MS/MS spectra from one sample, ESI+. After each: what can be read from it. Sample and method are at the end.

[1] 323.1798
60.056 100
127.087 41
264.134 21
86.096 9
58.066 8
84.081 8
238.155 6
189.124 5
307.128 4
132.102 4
Tentative composition C14H23N6O3+. Elutes at 0.4 min.
Peak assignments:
264.134 C13H18N3O3+ (CH5N3 lost)
238.155 C12H20N3O2+ (C2H3N3O lost)
189.124 C8H17N2O3+ (C6H6N4 lost)
127.087 C6H11N2O+ (C8H12N4O2 lost)
86.096 C5H12N+
84.081 C5H10N+
58.066 C3H8N+

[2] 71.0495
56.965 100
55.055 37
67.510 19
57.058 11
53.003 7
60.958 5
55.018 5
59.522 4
Tentative composition C4H7O+. May be an in-source fragment. Much of the strong signal is not assigned to this ion. Elutes at 1.2 min.

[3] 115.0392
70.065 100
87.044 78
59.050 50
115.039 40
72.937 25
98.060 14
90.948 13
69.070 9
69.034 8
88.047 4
Precursor loses CO to 87.044. Low-mass fragments fit 87.044 C4H7O2+, 59.050 C3H7O+. No confident formula. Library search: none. Elutes at 1.4 min.

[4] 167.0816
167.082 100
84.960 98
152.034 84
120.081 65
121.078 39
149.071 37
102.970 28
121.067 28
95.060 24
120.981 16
Likely formula C8H10N2O2 ([M+H]+, ion C8H11N2O2+). Elutes at 1.4 min.

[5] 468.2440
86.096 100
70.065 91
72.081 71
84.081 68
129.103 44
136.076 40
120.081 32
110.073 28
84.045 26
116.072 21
Low-mass fragments fit 120.081 C8H10N+, 86.096 C5H12N+, 84.081 C5H10N+, 84.045 C4H6NO+, 72.081 C4H10N+, 70.065 C4H8N+. No confident formula. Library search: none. Elutes at 1.9 min.

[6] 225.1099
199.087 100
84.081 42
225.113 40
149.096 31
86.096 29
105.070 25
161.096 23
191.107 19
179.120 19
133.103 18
Low-mass fragments fit 86.096 C5H12N+, 84.081 C5H10N+. No confident formula. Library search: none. Elutes at 2.2 min.

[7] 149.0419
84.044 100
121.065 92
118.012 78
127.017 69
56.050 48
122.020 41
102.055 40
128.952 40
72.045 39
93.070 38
Low-mass fragments fit 84.044 C4H6NO+, 72.045 C3H6NO+. No confident formula. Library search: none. Elutes at 2.3 min.

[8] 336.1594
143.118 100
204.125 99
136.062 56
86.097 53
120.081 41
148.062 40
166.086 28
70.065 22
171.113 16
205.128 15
Low-mass fragments fit 120.081 C8H10N+, 86.097 C5H12N+, 70.065 C4H8N+. No confident formula. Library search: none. Elutes at 2.5 min.

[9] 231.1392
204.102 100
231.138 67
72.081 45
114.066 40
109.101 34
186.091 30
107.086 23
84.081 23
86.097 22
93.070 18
Low-mass fragments fit 109.101 C8H13+, 107.086 C8H11+, 93.070 C7H9+, 86.097 C5H12N+, 72.081 C4H10N+. No confident formula. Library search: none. Elutes at 2.7 min.

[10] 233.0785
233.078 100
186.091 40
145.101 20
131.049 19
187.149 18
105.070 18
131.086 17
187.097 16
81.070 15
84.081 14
Low-mass fragments fit 131.086 C10H11+, 105.070 C8H9+, 84.081 C5H10N+, 81.070 C6H9+. No confident formula. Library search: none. Elutes at 3.0 min.

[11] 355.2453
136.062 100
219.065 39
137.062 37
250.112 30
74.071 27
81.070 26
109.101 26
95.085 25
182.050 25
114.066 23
Low-mass fragments fit 109.101 C8H13+, 95.085 C7H11+, 81.070 C6H9+, 74.071 C2H8N3+. No confident formula. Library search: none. Elutes at 3.1 min.

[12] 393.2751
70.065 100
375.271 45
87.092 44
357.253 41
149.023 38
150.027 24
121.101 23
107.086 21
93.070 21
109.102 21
Likely formula C22H36N2O4 ([M+H]+, ion C22H37N2O4+). Elutes at 3.6 min.
Peak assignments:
357.253 C22H33N2O2+ (2 H2O lost)
149.023 C8H5O3+
121.101 C9H13+
109.102 C8H13+
107.086 C8H11+
93.070 C7H9+
87.092 C4H11N2+
70.065 C4H8N+

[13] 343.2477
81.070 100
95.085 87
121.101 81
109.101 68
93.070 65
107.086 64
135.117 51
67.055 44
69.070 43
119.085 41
Low-mass fragments fit 135.117 C10H15+, 121.101 C9H13+, 119.085 C9H11+, 109.101 C8H13+, 107.086 C8H11+, 95.085 C7H11+, 93.070 C7H9+, 81.070 C6H9+, 69.070 C5H9+, 67.055 C5H7+. No confident formula. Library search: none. Elutes at 4.2 min.

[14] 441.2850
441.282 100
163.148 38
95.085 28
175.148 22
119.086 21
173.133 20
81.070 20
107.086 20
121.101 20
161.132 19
Tentative composition C24H41O7+. This ion alone may not settle the call. Elutes at 4.4 min.
Peak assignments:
441.282 C24H41O7+ precursor
175.148 C13H19+
173.133 C13H17+
163.148 C12H19+
161.132 C12H17+
121.101 C9H13+
119.086 C9H11+
107.086 C8H11+
95.085 C7H11+
81.070 C6H9+

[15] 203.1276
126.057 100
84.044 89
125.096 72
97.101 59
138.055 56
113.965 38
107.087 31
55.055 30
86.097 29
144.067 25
Low-mass fragments fit 97.101 C7H13+, 86.097 C5H12N+, 55.055 C4H7+. No confident formula. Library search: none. Elutes at 4.6 min.

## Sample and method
Organism or sample type: Mus musculus
Mass spectrometer: Q-Exactive
Preparation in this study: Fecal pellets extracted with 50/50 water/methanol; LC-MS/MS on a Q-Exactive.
Latitude and longitude as deposited: 32.84 N, 117.26 W
Genotype: LDLR knockout
Setting: In chamber
Extract: 50/50 water/methanol
Time: collection 1
Dose: 4 weeks
Medium: high-fat diet
Material: feces
Cage: 9
Treatment: intermittent hypoxia (IHH)
Title: Mouse Fecal Metabolites
